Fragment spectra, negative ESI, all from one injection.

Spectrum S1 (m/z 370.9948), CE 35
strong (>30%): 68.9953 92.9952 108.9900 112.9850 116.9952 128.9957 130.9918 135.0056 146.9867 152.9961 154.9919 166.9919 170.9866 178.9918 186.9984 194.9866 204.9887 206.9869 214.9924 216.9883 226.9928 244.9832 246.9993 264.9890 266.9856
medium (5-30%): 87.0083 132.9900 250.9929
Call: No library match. No confident formula. The spectrum may be mixed. RT 9.1 min.

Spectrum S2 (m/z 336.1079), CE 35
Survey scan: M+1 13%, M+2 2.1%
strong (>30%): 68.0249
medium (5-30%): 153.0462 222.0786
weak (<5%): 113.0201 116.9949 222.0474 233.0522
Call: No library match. No confident formula. RT 8.2 min.

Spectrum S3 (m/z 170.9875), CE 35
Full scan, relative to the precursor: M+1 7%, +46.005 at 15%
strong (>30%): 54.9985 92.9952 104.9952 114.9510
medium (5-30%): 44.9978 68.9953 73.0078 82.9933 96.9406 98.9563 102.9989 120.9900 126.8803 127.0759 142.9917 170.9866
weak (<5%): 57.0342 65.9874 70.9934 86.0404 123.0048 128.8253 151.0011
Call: Best ion formula, uncertain: C5F5O-. The call may need more than this one scan. RT 8.3 min.
Assigned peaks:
54.9985: C3F- loss of C2F4O
68.9953: CF3- loss of C4F2O
70.9934: C3FO- loss of C2F4
82.9933: C4FO- loss of CF4
92.9952: C3F3- loss of C2F2O
104.9952: C4F3- loss of CF2O
120.9900: C4F3O- loss of CF2
142.9917: C4F5- loss of CO
170.9866: C5F5O- (precursor)

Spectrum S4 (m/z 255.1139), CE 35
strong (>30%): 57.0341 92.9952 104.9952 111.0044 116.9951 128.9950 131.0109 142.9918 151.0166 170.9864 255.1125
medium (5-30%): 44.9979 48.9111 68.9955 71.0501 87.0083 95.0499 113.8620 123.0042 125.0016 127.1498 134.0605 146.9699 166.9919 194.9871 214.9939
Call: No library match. No confident formula. The spectrum may be mixed. RT 8.1 min.

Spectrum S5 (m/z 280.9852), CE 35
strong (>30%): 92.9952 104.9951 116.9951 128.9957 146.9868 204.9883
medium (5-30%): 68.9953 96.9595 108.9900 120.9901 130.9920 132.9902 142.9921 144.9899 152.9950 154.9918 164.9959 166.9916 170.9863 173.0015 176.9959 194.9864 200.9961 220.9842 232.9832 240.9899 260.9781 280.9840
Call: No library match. No confident formula. The spectrum may be mixed. RT 8.8 min.

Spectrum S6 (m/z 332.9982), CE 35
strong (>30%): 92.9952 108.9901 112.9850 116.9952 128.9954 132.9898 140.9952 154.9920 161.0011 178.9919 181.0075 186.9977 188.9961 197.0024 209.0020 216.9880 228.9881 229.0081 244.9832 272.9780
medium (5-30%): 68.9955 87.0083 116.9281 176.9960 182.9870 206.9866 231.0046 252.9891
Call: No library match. No confident formula. The spectrum may be mixed. RT 9.1 min.

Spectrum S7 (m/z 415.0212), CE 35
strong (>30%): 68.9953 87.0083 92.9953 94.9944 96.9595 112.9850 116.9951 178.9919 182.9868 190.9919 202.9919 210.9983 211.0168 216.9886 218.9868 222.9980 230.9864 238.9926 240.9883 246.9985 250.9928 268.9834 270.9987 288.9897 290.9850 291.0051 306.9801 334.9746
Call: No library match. No confident formula. The spectrum may be mixed. RT 9.2 min.

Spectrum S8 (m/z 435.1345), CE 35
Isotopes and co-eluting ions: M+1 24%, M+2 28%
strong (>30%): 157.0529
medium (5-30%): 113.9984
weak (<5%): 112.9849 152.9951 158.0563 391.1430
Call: Tentatively Losartan carboxylic acid, CCCCc1nc(Cl)c(C(=O)O)n1Cc1ccc(-c2ccccc2-c2nn[nH]n2)cc1 (C22H21ClN6O2, [M-H]-). Likely class: Benzene and substituted derivatives. RT 8.6 min.
Assigned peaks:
157.0529: C7H10ClN2-
Candidates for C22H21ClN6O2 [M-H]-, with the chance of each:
Losartan carboxylic acid, CCCCc1nc(Cl)c(C(=O)O)n1Cc1ccc(-c2ccccc2-c2nn[nH]n2)cc1, p=0.66
CCCCc1nc(Cl)c(C(=O)O)n1Cc1ccc(-c2ccccc2)c(-c2nn[nH]n2)c1, p=0.03
something else, p=0.31

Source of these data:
Organism or sample type: Homo sapiens
Instrument: Thermo Orbitrap Fusion Lumos Tribrid
Time: day 28 after CAR T infusion
Treatment: CD19 CAR T cell therapy
Clinical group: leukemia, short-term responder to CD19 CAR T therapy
Material: bone marrow serum
Method: reversed-phase negative
This injection: sample source: Bone marrow serum
Study: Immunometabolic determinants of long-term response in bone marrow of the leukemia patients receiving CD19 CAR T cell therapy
